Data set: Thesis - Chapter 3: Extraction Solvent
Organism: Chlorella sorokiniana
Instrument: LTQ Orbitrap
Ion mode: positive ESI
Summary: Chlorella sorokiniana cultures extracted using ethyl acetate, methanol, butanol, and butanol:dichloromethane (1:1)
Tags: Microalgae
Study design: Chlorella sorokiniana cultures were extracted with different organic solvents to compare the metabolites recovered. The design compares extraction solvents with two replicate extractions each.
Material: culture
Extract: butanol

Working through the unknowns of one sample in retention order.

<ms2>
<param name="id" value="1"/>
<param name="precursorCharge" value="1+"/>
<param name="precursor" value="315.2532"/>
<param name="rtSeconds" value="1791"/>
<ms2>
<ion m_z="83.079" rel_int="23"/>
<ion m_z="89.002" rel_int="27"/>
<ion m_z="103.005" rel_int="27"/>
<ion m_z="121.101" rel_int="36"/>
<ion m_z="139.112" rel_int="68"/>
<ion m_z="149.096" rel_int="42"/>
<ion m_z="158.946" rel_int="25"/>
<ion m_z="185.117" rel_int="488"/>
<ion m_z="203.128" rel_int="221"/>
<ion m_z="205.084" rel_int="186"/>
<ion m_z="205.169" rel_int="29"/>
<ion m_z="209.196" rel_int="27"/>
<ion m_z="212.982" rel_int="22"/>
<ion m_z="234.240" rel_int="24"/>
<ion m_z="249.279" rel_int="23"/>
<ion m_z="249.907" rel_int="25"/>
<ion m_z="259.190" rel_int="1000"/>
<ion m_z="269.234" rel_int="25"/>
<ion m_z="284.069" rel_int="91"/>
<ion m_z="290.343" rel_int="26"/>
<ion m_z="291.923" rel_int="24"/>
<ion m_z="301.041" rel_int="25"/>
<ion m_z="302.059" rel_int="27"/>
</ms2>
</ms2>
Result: Tentatively Dibutyl sebacate, CCCCOC(=O)CCCCCCCCC(=O)OCCCC (C18H34O4, [M+H]+). Likely class: Fatty Acyls. Estimated probability 0.63.
Annotated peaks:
259.190 C14H27O4+ loss of C4H8
203.128 C10H19O4+
185.117 C10H17O3+
149.096 C10H13O+
139.112 C9H15O+
Possible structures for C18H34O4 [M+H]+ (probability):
63% Dibutyl sebacate, CCCCOC(=O)CCCCCCCCC(=O)OCCCC
37% other

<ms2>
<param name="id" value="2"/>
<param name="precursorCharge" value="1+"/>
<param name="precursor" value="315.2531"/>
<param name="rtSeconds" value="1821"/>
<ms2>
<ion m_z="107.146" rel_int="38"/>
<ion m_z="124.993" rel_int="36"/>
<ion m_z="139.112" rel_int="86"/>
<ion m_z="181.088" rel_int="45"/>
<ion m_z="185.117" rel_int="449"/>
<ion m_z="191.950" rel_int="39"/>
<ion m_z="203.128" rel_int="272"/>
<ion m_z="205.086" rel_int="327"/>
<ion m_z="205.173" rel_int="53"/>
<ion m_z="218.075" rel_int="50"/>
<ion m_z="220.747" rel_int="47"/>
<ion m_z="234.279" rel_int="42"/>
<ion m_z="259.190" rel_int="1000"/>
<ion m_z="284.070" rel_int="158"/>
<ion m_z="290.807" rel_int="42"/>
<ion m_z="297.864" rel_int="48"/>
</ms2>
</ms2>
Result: [M+H]+ of C18H34O4; a weak lead is Dibutyl sebacate, CCCCOC(=O)CCCCCCCCC(=O)OCCCC or something close to it. Likely class: Fatty Acyls. This scan alone may not settle the call. Estimated probability 0.58.
Annotated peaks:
259.190 C14H27O4+ loss of C4H8
203.128 C10H19O4+
185.117 C10H17O3+
139.112 C9H15O+
Possible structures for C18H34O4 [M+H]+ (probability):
37% Dibutyl sebacate, CCCCOC(=O)CCCCCCCCC(=O)OCCCC
4% bis(2-methylpropyl) decanedioate, CC(C)COC(=O)CCCCCCCCC(=O)OCC(C)C
59% other

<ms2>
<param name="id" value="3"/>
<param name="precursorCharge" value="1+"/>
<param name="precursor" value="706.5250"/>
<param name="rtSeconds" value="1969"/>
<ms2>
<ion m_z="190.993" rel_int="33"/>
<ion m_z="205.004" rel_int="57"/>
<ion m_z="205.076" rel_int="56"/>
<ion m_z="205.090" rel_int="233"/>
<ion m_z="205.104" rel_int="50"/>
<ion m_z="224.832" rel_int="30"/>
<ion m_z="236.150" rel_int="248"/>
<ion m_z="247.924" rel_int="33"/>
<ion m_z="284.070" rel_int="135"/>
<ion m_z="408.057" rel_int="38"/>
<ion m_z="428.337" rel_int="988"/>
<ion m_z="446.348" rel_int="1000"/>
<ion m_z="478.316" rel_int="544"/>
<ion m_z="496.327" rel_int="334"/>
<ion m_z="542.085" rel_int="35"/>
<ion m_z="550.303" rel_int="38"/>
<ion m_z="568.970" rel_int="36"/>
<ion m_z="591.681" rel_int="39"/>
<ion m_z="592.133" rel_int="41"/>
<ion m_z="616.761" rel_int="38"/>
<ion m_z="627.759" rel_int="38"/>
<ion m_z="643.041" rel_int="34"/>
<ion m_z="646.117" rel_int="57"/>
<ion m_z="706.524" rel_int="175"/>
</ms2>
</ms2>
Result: Ranked ion formulas (unconfirmed): C41H72NO8+, score 0.71. If right, neutral C41H71NO8, [M+H]+. Assuming C41H72NO8+: main product ions: 496.327 C27H46NO7+, 478.316 C27H44NO6+, 446.348 C24H48NO6+, 428.337 C24H46NO5+, 236.150 C10H22NO5+.

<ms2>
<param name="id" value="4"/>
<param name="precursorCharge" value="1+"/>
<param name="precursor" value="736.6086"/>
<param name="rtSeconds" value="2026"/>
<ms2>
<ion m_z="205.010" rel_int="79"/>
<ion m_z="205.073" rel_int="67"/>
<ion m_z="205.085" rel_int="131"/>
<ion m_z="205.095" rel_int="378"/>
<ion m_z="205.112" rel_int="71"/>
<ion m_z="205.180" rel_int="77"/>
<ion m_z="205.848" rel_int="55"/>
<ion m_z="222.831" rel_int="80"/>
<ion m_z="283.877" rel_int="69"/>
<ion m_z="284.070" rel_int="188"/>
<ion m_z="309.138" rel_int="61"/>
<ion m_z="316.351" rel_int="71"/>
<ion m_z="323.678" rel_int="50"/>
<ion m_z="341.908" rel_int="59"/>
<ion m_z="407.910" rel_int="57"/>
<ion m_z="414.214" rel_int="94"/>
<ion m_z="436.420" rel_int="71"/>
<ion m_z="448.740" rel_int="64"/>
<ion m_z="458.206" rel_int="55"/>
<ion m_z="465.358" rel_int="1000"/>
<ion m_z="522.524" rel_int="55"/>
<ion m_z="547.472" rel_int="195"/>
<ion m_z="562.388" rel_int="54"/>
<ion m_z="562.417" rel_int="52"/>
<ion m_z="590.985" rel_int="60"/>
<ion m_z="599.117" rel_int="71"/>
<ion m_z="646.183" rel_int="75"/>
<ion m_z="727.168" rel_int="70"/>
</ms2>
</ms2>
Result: Ranked ion formulas (unconfirmed): C44H82NO7+, score 0.52. If right, neutral C44H81NO7, [M+H]+. Assuming C44H82NO7+: main product ions: 547.472 C35H63O4+, 522.524 C34H68NO2+, 465.358 C28H49O5+, 205.180 C11H25O3+, 205.085 C12H13O3+.

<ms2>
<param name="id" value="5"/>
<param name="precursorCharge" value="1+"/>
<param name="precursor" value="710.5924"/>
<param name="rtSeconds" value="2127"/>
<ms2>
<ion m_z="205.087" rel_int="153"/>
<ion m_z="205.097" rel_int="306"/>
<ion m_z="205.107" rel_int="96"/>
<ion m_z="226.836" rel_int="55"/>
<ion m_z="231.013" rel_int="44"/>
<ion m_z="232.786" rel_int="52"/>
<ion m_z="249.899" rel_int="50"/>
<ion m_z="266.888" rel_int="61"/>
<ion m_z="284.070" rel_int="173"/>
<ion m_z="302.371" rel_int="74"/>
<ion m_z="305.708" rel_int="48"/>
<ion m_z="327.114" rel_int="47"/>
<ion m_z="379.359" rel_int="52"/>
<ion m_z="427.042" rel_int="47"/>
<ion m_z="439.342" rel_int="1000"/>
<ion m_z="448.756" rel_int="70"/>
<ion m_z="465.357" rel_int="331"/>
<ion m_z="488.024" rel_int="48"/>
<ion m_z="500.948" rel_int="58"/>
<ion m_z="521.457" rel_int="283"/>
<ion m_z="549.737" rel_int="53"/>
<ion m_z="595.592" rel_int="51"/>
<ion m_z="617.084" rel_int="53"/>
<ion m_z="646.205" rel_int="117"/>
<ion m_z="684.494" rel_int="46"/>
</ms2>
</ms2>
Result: Ion formula probably C42H80NO7+. Estimated probability 0.58.
Annotated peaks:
521.457 C33H61O4+
465.357 C28H49O5+
439.342 C26H47O5+
205.107 C9H17O5+

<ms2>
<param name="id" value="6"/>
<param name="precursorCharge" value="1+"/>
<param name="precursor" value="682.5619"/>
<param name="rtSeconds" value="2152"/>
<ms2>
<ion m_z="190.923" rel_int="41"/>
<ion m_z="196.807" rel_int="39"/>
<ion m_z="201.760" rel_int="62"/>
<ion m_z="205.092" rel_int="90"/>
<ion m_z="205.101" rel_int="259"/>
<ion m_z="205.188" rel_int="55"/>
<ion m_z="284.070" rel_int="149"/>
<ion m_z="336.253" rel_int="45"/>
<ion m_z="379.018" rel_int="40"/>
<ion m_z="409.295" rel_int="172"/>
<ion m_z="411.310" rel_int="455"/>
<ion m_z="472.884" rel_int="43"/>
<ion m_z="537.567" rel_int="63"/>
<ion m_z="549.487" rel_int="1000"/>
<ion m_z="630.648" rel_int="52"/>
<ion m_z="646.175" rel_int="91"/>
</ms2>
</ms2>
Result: [M+NH4]+ of C40H72O7; a weak lead is CCCCCCCCC=CCCCCCCCC(=O)OCC(COC(=O)O)OC(=O)CCCCCCCC=CCCCCCCCC or something close to it. Estimated probability 0.51.
Annotated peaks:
549.487 C35H65O4+
411.310 C24H43O5+
409.295 C24H41O5+
336.253 C20H34NO3+
205.101 C16H13+

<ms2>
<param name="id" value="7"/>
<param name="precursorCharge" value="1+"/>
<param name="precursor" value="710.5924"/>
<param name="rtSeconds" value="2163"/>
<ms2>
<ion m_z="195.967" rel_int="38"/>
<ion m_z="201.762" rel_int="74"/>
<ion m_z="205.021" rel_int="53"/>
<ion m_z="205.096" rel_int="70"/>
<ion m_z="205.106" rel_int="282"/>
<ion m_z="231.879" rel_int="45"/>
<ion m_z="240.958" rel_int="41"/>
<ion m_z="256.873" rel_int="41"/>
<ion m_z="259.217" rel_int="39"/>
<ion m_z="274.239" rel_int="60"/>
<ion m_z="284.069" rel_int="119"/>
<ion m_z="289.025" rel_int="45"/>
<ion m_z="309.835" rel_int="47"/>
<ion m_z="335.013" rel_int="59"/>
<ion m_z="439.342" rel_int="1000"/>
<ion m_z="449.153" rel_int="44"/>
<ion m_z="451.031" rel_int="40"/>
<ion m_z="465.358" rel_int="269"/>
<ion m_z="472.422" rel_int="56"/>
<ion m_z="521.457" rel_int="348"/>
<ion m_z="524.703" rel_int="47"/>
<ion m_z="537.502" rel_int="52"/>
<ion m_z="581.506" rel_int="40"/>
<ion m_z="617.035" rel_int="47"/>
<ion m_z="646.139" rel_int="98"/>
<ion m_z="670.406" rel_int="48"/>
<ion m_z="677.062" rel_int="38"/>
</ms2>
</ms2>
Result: Ion formula probably C42H80NO7+. Estimated probability 0.60.
Annotated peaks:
521.457 C33H61O4+
465.358 C28H49O5+
439.342 C26H47O5+
274.239 C15H32NO3+
205.106 C9H17O5+

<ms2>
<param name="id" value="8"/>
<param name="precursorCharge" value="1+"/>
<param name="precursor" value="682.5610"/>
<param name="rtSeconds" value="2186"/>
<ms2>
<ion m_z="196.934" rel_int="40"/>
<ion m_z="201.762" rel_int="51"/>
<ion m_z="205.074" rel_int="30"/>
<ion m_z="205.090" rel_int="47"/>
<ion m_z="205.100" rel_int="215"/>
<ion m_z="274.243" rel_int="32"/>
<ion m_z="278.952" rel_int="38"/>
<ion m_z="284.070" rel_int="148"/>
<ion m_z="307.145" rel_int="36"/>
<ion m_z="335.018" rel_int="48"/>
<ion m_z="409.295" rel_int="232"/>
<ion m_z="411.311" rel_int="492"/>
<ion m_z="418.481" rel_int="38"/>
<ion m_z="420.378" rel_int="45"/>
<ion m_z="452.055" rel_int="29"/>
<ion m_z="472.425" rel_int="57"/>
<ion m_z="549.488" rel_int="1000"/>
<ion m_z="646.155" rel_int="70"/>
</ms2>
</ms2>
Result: [M+NH4]+ of C40H72O7; a weak lead is CCCCCCCCC=CCCCCCCCC(=O)OCC(COC(=O)O)OC(=O)CCCCCCCC=CCCCCCCCC or something close to it. Likely class: Glycerolipids. Estimated probability 0.51.
Annotated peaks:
549.488 C35H65O4+
411.311 C24H43O5+
409.295 C24H41O5+

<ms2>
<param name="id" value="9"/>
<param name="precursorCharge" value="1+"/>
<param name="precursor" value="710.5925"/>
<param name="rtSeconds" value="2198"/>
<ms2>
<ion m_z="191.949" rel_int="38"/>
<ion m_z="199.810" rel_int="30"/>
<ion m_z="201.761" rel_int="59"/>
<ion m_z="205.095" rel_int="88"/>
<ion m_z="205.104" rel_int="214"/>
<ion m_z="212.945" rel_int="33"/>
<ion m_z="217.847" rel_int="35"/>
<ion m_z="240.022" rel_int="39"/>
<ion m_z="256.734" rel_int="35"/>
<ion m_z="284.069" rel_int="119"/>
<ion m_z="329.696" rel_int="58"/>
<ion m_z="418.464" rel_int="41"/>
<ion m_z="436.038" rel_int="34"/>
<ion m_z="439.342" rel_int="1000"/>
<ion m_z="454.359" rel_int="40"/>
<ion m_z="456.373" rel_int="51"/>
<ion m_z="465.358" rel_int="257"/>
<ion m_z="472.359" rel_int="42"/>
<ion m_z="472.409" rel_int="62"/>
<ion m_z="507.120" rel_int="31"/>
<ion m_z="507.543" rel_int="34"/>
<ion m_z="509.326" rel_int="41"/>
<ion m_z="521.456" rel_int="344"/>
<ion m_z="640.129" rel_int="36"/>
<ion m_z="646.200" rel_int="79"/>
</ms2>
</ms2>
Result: Ion formula probably C42H80NO7+. Estimated probability 0.60.
Annotated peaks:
521.456 C33H61O4+
465.358 C28H49O5+
439.342 C26H47O5+

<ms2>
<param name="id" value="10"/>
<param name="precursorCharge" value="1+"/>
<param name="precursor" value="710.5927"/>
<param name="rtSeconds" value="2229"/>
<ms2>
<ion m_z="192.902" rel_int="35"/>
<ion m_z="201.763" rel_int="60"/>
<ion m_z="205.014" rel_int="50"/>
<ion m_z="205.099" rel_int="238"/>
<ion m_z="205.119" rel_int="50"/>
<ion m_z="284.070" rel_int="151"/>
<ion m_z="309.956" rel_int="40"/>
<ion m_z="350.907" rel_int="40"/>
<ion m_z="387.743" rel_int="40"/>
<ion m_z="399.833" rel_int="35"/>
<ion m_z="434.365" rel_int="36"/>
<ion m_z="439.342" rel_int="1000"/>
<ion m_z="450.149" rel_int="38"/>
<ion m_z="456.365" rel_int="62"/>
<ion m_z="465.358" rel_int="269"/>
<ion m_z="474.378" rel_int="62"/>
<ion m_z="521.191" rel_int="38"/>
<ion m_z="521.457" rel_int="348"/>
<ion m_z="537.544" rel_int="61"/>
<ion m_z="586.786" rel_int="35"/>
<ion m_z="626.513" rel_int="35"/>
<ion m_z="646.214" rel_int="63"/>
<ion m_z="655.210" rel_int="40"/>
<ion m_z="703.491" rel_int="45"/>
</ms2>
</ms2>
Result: Ion formula probably C42H80NO7+.
Annotated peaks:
521.457 C33H61O4+
474.378 C26H52NO6+
465.358 C28H49O5+
439.342 C26H47O5+

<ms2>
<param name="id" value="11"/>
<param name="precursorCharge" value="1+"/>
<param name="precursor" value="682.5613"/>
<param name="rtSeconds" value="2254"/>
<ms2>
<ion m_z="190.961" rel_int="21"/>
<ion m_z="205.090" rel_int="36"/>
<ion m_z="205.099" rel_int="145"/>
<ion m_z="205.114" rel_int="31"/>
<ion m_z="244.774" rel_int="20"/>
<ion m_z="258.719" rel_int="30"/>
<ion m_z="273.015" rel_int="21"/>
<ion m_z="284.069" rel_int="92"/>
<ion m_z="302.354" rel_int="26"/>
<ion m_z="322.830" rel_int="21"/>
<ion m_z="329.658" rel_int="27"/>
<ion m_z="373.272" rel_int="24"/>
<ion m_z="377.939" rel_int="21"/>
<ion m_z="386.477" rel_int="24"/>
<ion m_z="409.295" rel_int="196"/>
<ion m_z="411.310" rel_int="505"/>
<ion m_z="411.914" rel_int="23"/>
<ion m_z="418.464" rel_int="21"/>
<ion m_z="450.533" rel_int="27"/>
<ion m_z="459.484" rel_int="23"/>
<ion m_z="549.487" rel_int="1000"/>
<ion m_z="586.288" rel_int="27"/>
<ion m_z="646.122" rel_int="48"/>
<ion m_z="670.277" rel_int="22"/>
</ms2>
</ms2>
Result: [M+NH4]+ of C40H72O7; a weak lead is CCCCCCCCC=CCCCCCCCC(=O)OCC(COC(=O)O)OC(=O)CCCCCCCC=CCCCCCCCC or something close to it. Likely class: Glycerolipids. Estimated probability 0.51.
Annotated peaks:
549.487 C35H65O4+
411.310 C24H43O5+
409.295 C24H41O5+

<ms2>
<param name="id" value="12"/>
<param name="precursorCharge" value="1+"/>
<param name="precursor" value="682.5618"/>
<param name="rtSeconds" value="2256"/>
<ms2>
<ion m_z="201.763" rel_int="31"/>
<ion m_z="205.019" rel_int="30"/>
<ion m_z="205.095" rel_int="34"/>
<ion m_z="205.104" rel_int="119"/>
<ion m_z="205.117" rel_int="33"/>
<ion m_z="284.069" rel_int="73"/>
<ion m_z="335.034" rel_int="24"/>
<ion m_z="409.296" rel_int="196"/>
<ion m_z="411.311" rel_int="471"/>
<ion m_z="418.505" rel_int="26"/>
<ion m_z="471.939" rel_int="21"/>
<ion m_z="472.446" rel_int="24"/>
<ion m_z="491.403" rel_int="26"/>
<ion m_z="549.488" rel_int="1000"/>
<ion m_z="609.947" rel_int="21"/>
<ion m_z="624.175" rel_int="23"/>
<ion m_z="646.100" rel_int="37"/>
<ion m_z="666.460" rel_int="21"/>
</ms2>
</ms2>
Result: [M+NH4]+ of C40H72O7; a weak lead is CCCCCCCCC=CCCCCCCCC(=O)OCC(COC(=O)O)OC(=O)CCCCCCCC=CCCCCCCCC or something close to it. Likely class: Glycerolipids. Estimated probability 0.51.
Annotated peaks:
549.488 C35H65O4+
411.311 C24H43O5+
409.296 C24H41O5+

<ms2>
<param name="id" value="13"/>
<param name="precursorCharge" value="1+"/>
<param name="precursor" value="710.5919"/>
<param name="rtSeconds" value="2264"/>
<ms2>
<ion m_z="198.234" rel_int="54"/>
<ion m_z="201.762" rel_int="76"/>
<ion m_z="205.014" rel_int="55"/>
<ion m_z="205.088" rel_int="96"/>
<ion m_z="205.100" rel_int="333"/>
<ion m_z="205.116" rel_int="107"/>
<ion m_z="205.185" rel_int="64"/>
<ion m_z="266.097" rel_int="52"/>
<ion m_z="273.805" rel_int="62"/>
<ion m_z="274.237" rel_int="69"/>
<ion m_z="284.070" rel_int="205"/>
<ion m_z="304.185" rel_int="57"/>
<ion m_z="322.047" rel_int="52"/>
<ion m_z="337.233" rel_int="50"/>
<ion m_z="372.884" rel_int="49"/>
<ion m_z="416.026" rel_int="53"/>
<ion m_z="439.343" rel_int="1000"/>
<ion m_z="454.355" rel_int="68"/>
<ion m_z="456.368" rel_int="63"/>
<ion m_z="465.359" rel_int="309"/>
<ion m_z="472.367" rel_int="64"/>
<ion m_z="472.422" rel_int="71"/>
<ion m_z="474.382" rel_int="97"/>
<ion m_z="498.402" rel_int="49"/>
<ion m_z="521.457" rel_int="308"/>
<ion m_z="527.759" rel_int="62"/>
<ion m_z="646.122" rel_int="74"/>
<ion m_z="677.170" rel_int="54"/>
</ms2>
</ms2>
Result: Ion formula probably C42H80NO7+. Estimated probability 0.58.
Annotated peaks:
521.457 C33H61O4+
465.359 C28H49O5+
456.368 C26H50NO5+
439.343 C26H47O5+
205.100 C16H13+

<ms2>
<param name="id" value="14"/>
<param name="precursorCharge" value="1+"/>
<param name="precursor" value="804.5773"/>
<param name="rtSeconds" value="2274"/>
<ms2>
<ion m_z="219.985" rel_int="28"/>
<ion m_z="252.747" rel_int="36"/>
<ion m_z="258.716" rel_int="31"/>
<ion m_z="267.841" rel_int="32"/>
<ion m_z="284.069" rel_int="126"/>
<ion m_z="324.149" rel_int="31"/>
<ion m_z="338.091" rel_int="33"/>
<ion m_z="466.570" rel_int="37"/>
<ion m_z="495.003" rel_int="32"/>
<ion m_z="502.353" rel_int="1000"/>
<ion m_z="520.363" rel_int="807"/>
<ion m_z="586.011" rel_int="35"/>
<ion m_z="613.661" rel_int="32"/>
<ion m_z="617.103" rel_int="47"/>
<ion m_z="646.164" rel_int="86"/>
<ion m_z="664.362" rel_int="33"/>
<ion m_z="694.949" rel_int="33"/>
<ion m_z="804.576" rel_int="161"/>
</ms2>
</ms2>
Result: Ion C50H78NO7+, likely [M+H]+ of C50H77NO7; structure open. This scan alone may not settle the call. Estimated probability 0.89.
Annotated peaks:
804.576 C50H78NO7+ precursor
520.363 C30H50NO6+
502.353 C30H48NO5+

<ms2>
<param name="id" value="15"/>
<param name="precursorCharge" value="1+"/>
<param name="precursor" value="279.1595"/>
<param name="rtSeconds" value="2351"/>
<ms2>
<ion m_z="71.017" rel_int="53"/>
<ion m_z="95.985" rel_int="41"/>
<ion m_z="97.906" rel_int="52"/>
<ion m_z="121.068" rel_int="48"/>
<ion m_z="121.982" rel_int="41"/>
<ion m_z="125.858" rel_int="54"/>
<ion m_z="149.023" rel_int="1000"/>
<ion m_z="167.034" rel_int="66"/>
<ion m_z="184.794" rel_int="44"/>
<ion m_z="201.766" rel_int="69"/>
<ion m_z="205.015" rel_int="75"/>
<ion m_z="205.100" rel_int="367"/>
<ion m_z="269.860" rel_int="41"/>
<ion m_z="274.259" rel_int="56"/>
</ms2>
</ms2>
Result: Ion C16H23O4+, likely [M+H]+ of C16H22O4; structure open. Likely class: Benzene and substituted derivatives. This scan alone may not settle the call. Estimated probability 0.89.
Annotated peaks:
167.034 C8H7O4+
Possible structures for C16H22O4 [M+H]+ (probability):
23% Dibutyl phthalate, CCCCOC(=O)c1ccccc1C(=O)OCCCC
4% Diisobutyl phthalate, CC(C)COC(=O)c1ccccc1C(=O)OCC(C)C
3% Dibutyl terephthalate, CCCCOC(=O)c1ccc(C(=O)OCCCC)cc1
70% other
